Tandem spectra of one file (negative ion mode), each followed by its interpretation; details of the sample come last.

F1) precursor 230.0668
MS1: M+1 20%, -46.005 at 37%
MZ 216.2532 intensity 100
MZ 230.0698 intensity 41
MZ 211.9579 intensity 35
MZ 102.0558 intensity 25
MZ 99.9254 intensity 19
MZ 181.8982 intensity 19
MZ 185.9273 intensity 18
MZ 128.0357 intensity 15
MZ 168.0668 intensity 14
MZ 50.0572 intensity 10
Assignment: Ion formula probably C9H12NO6-. Another ion of the same compound would help confirm this. Some main peaks are unassigned, so the spectrum may be mixed. Retention 137 s. Collision energy 40.

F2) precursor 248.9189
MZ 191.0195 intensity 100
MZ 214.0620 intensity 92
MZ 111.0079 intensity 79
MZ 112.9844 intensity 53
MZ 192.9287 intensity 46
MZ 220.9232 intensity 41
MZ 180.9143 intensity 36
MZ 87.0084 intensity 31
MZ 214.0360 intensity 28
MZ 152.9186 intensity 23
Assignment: Losses from the precursor: CO to 220.9232. The spectrum may be mixed. Retention 137 s. Collision energy 40.

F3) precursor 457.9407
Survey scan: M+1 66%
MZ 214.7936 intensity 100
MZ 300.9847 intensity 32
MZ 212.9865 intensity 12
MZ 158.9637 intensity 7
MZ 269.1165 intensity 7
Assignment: Reads as inorganic or metal-containing ion. Confidence 0.65. Retention 138 s. Collision energy 40.

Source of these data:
Species: Triticum aestivum
Instrument: Thermo Q Exactive HF-X Orbitrap
This injection: strain: Zhengmai 7698; extract: 80% methanol; method: negative polarity, C18; material: grain; chromatography: Reversed phase; Thermo Hypersil GOLD C18 (100 x 2.1mm, 1.9um); cultivar: ZM7698
Title: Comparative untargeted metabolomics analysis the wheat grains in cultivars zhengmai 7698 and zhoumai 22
